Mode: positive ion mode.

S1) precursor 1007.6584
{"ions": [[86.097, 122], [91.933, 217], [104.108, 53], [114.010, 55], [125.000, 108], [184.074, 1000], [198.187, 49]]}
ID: Low-mass fragments fit 104.108 C5H14NO+, 86.097 C5H12N+. It comes off at 5.6 min.

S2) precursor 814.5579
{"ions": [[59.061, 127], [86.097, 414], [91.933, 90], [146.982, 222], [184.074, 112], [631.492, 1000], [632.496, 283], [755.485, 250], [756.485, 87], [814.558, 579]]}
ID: Precursor loses C3H9N to 755.485. Fragment formulas: 755.485 C39H73NaO10P+, 86.097 C5H12N+. Probably PC 34:1;O2, C42H82NO10P, as [M+Na]+. Confidence 0.79. It comes off at 5.5 min.

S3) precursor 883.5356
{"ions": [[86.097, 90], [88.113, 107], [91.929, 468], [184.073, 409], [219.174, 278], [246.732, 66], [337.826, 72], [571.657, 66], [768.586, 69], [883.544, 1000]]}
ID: Low-mass fragments fit 88.113 C5H14N+, 86.097 C5H12N+. It comes off at 5.7 min.

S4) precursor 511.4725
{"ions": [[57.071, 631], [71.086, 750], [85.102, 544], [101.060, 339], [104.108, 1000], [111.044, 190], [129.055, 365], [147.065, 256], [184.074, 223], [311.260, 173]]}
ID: Low-mass fragments fit 104.108 C5H14NO+, 71.086 C5H11+, 57.071 C4H9+. It comes off at 5.5 min.

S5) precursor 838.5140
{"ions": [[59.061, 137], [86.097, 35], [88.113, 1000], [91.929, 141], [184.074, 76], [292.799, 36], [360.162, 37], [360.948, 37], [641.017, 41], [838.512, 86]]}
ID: Low-mass fragments fit 88.113 C5H14N+, 59.061 C2H7N2+. It comes off at 5.5 min.

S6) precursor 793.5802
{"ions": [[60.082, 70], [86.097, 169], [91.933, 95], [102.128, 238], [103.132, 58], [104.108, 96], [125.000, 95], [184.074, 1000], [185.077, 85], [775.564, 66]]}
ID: Low-mass fragments fit 104.108 C5H14NO+, 102.128 C6H16N+, 86.097 C5H12N+. It comes off at 5.5 min.

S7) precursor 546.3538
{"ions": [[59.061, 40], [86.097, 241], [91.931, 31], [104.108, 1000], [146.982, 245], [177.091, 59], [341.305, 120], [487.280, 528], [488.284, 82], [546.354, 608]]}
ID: Precursor loses C3H9N to 487.280. Main product ions: 487.280 C23H45NaO7P+, 146.982 C2H5NaO4P+, 104.108 C5H14NO+. Likely formula C26H54NO7P ([M+Na]+, ion C26H54NNaO7P+). Class: Glycerophospholipids. Confidence 0.98. It comes off at 5.6 min.

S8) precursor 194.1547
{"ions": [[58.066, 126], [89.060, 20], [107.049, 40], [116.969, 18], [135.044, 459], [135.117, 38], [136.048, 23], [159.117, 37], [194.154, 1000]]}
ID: Likely formula C12H19NO ([M+H]+, ion C12H20NO+). It comes off at 5.8 min.

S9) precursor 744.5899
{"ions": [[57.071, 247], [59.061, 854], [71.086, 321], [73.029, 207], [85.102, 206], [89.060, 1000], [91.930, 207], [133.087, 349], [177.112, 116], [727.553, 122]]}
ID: Low-mass fragments fit 89.060 C4H9O2+, 71.086 C5H11+, 59.061 C2H7N2+. It comes off at 5.7 min.

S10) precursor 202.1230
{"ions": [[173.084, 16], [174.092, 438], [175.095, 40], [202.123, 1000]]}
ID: Precursor loses C2H4 to 174.092. [M+H]+ of C13H15NO; best candidate, uncertain: 6-ethoxy-2,4-dimethylquinoline, CCOc1ccc2nc(C)cc(C)c2c1. Confidence 0.66. It comes off at 5.6 min.
Possible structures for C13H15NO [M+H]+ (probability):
- 6-ethoxy-2,4-dimethylquinoline, CCOc1ccc2nc(C)cc(C)c2c1 0.66
- something else 0.34

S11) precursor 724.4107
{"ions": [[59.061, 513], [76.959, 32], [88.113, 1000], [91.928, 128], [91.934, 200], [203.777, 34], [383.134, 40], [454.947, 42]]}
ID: Low-mass fragments fit 88.113 C5H14N+, 59.061 C2H7N2+. It comes off at 5.6 min.

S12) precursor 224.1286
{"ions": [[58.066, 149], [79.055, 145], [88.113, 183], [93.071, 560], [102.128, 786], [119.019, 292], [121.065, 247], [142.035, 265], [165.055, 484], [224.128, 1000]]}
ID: Precursor loses C3H9N to 165.055. Fragment formulas: 165.055 C9H9O3+, 121.065 C8H9O+, 93.071 C7H9+. Ion formula C12H18NO3+; adduct and structure open. Confidence 1.00. It comes off at 5.8 min.

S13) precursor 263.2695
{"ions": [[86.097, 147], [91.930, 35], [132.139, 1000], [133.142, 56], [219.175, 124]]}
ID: Fragments: 132.139 C7H18NO+, 86.097 C5H12N+. Ion formula probably C14H35N2O2+. Confidence 0.78. It comes off at 5.6 min.

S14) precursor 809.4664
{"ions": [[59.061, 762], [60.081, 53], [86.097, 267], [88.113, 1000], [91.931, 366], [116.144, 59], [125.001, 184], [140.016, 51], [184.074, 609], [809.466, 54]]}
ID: Low-mass fragments fit 88.113 C5H14N+, 86.097 C5H12N+, 59.061 C2H7N2+. It comes off at 5.5 min.

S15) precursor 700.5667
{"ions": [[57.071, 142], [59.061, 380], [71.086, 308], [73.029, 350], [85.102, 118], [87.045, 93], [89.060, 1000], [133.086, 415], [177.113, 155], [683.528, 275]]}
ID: Low-mass fragments fit 89.060 C4H9O2+, 73.029 C3H5O2+, 59.061 C2H7N2+. It comes off at 5.8 min.

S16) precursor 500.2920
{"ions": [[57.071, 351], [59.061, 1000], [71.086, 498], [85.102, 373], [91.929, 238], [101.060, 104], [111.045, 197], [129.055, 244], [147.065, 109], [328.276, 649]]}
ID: Low-mass fragments fit 85.102 C6H13+, 71.086 C5H11+, 59.061 C2H7N2+. Candidate ion formulas, none certain: C31H38N3O3+ (79% of fragment height). It comes off at 5.5 min.

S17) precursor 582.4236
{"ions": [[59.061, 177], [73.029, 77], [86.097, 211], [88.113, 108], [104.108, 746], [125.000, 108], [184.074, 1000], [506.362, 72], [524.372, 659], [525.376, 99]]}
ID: Low-mass fragments fit 104.108 C5H14NO+, 86.097 C5H12N+, 59.061 C2H7N2+. It comes off at 5.6 min.

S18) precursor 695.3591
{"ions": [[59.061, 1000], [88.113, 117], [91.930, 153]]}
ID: Ion formula probably C35H57N2O8P2+. This ion alone may not settle the call. Confidence 0.59. It comes off at 5.6 min.

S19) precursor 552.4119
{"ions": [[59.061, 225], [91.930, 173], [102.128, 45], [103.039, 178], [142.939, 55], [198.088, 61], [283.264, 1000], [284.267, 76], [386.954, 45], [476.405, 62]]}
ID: Assigned ions: 283.264 C18H35O2+, 103.039 C4H7O3+. [M+NH4]+ of C28H54O9; probably CCCCCCCCCCCCCCCC(=O)OCCOCCOCCOCCOCCOCC(=O)O or a near isomer. Confidence 0.71. It comes off at 5.8 min.
Possible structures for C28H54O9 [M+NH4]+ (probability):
- CCCCCCCCCCCCCCCC(=O)OCCOCCOCCOCCOCCOCC(=O)O 0.71
- something else 0.29

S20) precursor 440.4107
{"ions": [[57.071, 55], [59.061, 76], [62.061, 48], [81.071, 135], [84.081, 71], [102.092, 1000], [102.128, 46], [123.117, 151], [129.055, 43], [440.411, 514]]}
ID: Candidate ion formulas, none certain: C27H54NO3+ (79% of fragment height). The first would be C27H53NO3 as [M+H]+. Assuming C27H54NO3+: peaks explained: 123.117 C9H15+, 102.092 C5H12NO+. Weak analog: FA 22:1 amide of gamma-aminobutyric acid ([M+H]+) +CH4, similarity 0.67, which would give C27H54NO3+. It comes off at 5.6 min.

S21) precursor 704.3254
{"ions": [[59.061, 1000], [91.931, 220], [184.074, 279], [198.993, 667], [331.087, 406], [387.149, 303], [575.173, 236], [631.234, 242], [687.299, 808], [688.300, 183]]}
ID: Precursor loses NH3 to 687.299. Candidate ion formulas, none certain: C38H44F2N5O6+ (95% of fragment height). Assuming C38H44F2N5O6+: fragments: 687.299 C38H41F2N4O6+, 631.234 C34H33F2N4O6+, 59.061 C2H7N2+. It comes off at 5.6 min.

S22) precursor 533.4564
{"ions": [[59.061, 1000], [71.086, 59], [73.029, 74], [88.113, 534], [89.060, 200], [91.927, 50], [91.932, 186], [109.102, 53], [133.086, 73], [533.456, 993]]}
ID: Ion formula C32H62NaO4+; adduct and structure open. This ion alone may not settle the call. Much of the strong signal is not assigned to this ion. It comes off at 5.7 min.

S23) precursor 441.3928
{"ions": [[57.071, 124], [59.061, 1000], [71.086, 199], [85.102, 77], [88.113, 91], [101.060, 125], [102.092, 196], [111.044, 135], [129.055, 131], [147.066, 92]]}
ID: Fragment formulas: 111.044 C6H7O2+, 71.086 C5H11+. Likely formula C27H52O4 ([M+H]+, ion C27H53O4+). Much of the strong signal is not assigned to this ion. It comes off at 5.8 min.

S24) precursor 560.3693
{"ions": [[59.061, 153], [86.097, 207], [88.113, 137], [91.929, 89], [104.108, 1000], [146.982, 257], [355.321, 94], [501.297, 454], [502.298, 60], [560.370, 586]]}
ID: Precursor loses C3H9N to 501.297. Main product ions: 501.297 C24H47NaO7P+, 146.982 C2H5NaO4P+, 104.108 C5H14NO+, 86.097 C5H12N+. Probably LPC 19:0, C27H56NO7P, as [M+Na]+. Confidence 0.88. It comes off at 5.6 min.

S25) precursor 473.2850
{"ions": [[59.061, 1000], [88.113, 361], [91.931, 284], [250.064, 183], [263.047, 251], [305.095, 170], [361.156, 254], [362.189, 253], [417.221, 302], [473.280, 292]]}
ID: Low-mass fragments fit 88.113 C5H14N+, 59.061 C2H7N2+. It comes off at 5.7 min.

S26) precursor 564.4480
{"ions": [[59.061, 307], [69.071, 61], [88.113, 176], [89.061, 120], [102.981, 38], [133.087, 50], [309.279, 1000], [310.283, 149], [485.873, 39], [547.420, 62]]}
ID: Fragment formulas: 547.420 C30H59O8+, 309.279 C20H37O2+, 69.071 C5H9+. [M+NH4]+ of C30H58O8; probably CCCCCCCCC=CCCCCCCCC(=O)OCCOCCOCCOCCOCCOCCO or a near isomer. Class: Fatty Acyls. Confidence 0.70. It comes off at 5.5 min.
Possible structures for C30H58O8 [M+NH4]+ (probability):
- CCCCCCCCC=CCCCCCCCC(=O)OCCOCCOCCOCCOCCOCCO 0.70
- something else 0.30

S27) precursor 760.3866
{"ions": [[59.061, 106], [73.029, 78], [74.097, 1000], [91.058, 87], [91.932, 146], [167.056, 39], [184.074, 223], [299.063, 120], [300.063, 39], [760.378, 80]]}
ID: Low-mass fragments fit 74.097 C4H12N+, 73.029 C3H5O2+, 59.061 C2H7N2+. It comes off at 5.5 min.

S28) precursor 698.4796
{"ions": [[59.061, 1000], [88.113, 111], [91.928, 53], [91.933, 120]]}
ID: Low-mass fragments fit 88.113 C5H14N+, 59.061 C2H7N2+. It comes off at 5.7 min.

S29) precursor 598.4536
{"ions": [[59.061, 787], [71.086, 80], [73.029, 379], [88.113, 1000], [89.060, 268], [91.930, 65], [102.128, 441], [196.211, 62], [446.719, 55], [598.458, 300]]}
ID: Low-mass fragments fit 102.128 C6H16N+, 88.113 C5H14N+, 59.061 C2H7N2+. It comes off at 5.5 min.

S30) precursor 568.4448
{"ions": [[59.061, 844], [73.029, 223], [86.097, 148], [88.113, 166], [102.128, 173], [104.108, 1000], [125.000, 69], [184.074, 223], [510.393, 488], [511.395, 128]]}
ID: Main product ions: 510.393 C26H57NO6P+, 104.108 C5H14NO+, 73.029 C3H5O2+, 59.061 C2H7N2+. Ion formula probably C28H63N3O6P+. Confidence 0.61. It comes off at 5.6 min.

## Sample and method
Species: Homo sapiens
Mass spectrometer: Q-Exactive
Preparation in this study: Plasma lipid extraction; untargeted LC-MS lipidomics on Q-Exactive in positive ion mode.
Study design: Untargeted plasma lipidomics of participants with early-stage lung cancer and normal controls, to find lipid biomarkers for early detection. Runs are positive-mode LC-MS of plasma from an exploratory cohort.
Clinical group: normal control
Material: plasma
Method: positive mode LC-MS, Q-Exactive
Project: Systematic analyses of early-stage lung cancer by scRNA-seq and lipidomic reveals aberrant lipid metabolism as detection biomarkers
